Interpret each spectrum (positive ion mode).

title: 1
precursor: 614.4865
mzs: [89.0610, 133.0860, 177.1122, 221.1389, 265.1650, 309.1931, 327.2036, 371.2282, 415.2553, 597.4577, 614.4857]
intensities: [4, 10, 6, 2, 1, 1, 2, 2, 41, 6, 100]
Neutral losses: NH3 to 597.4577. C31H68NO10+; most likely C31H64O10 as [M+NH4]+. No structure assigned. Confidence 0.85. tR 1.8 min.
Ranked candidates for C31H64O10 [M+NH4]+: CCCCCCCCCCCCCOCCOCCOCCOCCOCCOCCOCCOCCOCCO 5% | CCCCCCCC(CCCCC)OCCOCCOCCOCCOCCOCCOCCOCCOCCO 5% | CCCCCCCCCCCC(C)OCCOCCOCCOCCOCCOCCOCCOCCOCCO (in silico) 3% | none of these 87%

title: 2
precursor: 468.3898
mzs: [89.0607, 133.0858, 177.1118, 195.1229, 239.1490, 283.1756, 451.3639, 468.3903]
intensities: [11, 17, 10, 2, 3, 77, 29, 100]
Neutral losses: NH3 to 451.3639. Tentatively Hexaethylene glycol monododecyl ether, CCCCCCCCCCCCOCCOCCOCCOCCOCCOCCO or a related isomer (C24H50O7, [M+NH4]+). Class: Organooxygen compounds. Confidence 0.51. tR 1.6 min.
Ranked candidates for C24H50O7 [M+NH4]+: Hexaethylene glycol monododecyl ether, CCCCCCCCCCCCOCCOCCOCCOCCOCCOCCO 27% | CCCCCCCCCCC(C)OCCOCCOCCOCCOCCOCCO (in silico) 4% | CCCCCCCC(CCCC)OCCOCCOCCOCCOCCOCCO 3% | none of these 66%

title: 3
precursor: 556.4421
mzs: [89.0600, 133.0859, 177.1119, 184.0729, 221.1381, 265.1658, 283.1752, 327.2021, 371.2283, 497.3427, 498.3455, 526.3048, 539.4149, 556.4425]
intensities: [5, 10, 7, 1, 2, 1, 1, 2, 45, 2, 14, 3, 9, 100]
Neutral losses: NH3 to 539.4149. Tentatively Octaethylene glycol monododecyl ether, CCCCCCCCCCCCOCCOCCOCCOCCOCCOCCOCCOCCO or a related isomer (C28H58O9, [M+NH4]+). Class: Organooxygen compounds. Confidence 0.70. tR 1.5 min.
Ranked candidates for C28H58O9 [M+NH4]+: Octaethylene glycol monododecyl ether, CCCCCCCCCCCCOCCOCCOCCOCCOCCOCCOCCOCCO 70% | none of these 30%

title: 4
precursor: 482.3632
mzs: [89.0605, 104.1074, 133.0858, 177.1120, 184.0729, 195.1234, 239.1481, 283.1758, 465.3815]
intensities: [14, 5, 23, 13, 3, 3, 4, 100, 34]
Tentative composition C24H53NO6P+. tR 1.9 min.

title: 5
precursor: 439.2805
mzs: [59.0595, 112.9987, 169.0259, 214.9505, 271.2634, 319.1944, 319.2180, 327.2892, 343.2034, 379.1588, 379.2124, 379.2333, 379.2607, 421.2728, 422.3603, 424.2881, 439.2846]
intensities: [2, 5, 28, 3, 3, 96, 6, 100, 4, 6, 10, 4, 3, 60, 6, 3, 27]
C21H44O7P+; most likely C21H43O7P as [M+H]+. No structure assigned. Confidence 0.72. tR 1.7 min.
Ranked candidates for C21H43O7P [M+H]+: CCCCCCCCCCCCCCCCC(=O)OCC(O)COP(=O)(O)OC (in silico) 17% | none of these 83%

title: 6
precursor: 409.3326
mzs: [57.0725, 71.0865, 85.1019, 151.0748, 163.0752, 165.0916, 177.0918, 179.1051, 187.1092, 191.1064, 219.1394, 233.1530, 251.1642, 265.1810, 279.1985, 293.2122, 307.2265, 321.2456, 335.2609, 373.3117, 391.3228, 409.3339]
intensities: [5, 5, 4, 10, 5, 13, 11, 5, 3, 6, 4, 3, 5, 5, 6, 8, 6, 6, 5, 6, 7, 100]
Neutral losses: H2O to 391.3228, 2 H2O to 373.3117. Tentative composition C25H45O4+. This scan alone may not settle the call. Confidence 0.82. tR 1.9 min.

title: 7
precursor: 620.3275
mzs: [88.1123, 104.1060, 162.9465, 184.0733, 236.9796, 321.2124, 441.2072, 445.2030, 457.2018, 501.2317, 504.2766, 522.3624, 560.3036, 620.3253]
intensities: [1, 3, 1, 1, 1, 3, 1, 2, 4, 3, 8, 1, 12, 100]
Neutral losses: C2H4O2 to 560.3036. Fragments with one fitting formula: 88.1123 C5H14N+. tR 1.7 min.

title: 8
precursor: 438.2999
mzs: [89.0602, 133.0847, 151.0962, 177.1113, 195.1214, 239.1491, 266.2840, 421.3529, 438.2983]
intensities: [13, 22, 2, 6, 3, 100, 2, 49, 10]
Tentative composition C21H45NO6P+. tR 2.0 min.

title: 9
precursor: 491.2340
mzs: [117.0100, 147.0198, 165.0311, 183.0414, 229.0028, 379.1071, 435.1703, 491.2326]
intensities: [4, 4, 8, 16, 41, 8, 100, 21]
Neutral losses: C4H8 to 435.1703. Main product ions: 435.1703 C19H33O7P2+, 229.0028 C5H11O6P2+. Tentative composition C23H41O7P2+. Class: Benzene and substituted derivatives. Confidence 0.59. tR 1.8 min.

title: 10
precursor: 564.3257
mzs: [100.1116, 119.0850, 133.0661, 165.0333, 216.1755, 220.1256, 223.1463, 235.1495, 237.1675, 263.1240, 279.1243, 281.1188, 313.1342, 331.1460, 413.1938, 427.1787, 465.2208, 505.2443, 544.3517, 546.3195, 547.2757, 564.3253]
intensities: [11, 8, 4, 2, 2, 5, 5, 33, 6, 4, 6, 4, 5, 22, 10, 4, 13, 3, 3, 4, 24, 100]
Fragments with one fitting formula: 119.0850 C9H11+, 100.1116 C6H14N+. tR 1.9 min.

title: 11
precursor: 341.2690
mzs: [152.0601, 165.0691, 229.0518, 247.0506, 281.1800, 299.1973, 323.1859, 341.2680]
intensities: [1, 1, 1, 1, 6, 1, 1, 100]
Tentative composition C18H38NaO4+. This ion alone may not settle the call. tR 1.8 min.

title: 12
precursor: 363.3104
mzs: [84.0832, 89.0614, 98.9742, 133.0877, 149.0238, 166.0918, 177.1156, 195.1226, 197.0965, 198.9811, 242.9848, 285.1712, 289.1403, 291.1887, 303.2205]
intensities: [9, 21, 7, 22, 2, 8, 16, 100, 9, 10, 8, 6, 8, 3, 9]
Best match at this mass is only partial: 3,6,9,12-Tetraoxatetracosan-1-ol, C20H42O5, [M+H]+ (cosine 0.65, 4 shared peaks). tR 1.7 min.

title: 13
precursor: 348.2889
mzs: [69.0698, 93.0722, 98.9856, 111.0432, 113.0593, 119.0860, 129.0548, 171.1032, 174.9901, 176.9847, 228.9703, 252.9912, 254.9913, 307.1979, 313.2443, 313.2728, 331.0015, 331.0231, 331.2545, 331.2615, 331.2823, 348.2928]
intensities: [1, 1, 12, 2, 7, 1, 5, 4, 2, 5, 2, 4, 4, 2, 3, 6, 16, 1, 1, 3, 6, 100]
Neutral losses: NH3 to 331.2615. Tentative composition C22H38NO2+. This scan alone may not settle the call. tR 2.0 min.

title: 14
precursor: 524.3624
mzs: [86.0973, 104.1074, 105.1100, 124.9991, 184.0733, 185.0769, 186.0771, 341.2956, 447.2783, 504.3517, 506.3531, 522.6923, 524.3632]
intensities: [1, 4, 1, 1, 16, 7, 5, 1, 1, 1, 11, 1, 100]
Neutral losses: H2O to 506.3531. Ion formula C26H53NO7P+; adduct and structure open. The selected precursor is its M+2 isotope peak. tR 1.7 min.

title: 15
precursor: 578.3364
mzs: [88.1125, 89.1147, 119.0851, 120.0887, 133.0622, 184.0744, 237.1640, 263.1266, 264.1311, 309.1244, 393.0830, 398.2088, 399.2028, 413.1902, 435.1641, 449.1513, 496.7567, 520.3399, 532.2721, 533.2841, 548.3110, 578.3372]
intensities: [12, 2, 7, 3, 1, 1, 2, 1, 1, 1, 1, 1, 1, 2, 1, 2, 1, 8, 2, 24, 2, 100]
Fragments with one fitting formula: 119.0851 C9H11+, 88.1125 C5H14N+. tR 2.0 min.

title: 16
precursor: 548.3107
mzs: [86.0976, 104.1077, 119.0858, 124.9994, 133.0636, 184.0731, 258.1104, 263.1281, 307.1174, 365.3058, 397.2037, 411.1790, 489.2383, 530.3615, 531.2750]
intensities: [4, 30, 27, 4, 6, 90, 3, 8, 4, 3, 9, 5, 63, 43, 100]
Neutral losses: C3H9N to 489.2383. Fragments with one fitting formula: 119.0858 C9H11+, 104.1077 C5H14NO+. tR 1.9 min.

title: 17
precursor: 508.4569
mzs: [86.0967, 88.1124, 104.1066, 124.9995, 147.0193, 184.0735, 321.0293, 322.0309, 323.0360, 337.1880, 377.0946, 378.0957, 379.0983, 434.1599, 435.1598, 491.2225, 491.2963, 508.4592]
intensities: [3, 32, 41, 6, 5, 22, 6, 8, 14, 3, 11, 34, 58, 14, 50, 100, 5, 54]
Tentative composition C28H62NO6+. The call may need more than this one scan. tR 2.1 min.

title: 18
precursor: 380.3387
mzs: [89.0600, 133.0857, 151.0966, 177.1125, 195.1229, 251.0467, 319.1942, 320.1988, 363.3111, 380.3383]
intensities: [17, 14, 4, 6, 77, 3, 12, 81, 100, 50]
Neutral losses: NH3 to 363.3111. Main product ions: 363.3111 C20H43O5+, 195.1229 C8H19O5+. [M+NH4]+ of C20H42O5; probably 3,6,9,12-Tetraoxatetracosan-1-ol, CCCCCCCCCCCCOCCOCCOCCOCCO or a near isomer. Class: Organooxygen compounds. Confidence 0.76. tR 1.8 min.
Ranked candidates for C20H42O5 [M+NH4]+: 3,6,9,12-Tetraoxatetracosan-1-ol, CCCCCCCCCCCCOCCOCCOCCOCCO 76% | 2-[2-[2-[2-(3-methylundecoxy)ethoxy]ethoxy]ethoxy]ethanol, CCCCCCCCC(C)CCOCCOCCOCCOCCO 4% | none of these 20%

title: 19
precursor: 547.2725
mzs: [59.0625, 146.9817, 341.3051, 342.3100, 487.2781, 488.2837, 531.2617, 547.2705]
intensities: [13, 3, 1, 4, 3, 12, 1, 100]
Tentative composition C25H45N2O7P2+. This ion alone may not settle the call. tR 2.1 min.

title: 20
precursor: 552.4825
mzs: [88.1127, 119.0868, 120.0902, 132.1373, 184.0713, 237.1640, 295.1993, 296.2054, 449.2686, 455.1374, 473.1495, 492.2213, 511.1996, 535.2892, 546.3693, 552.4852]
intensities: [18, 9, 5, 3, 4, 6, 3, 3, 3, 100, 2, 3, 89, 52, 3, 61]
Fragments with one fitting formula: 119.0868 C9H11+, 88.1127 C5H14N+. tR 2.1 min.

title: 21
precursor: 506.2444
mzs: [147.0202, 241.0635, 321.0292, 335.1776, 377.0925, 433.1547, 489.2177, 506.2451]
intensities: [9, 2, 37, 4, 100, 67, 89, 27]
Neutral losses: NH3 to 489.2177. C23H42NO7P2+; most likely C23H38O7P2 as [M+NH4]+. No structure assigned. Confidence 0.81. tR 2.0 min.
Ranked candidates for C23H38O7P2 [M+NH4]+: CC(C)(C)c1cc(C(C)(C)C)c(OP2OCC3(CO2)COP(=O)(O)OC3)c(C(C)(C)C)c1 (in silico) 18% | none of these 82%

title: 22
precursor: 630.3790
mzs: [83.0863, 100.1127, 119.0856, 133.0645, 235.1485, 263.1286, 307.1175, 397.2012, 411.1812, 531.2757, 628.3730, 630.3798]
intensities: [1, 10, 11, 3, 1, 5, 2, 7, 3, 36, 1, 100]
Fragments with one fitting formula: 119.0856 C9H11+, 100.1127 C6H14N+. Tentative formulas, best first: C32H57NO9P+ (96% of fragment height); C39H52NO6+ (96% of fragment height). tR 2.0 min.

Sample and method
Sample origin: Rattus norvegicus
Treatment: 8 weeks exercise training
Material: plasma
Sex: Female
Method: RP LC-QTOF
Time: 106 week of age
Strain: low responder to training (LRT)
Title: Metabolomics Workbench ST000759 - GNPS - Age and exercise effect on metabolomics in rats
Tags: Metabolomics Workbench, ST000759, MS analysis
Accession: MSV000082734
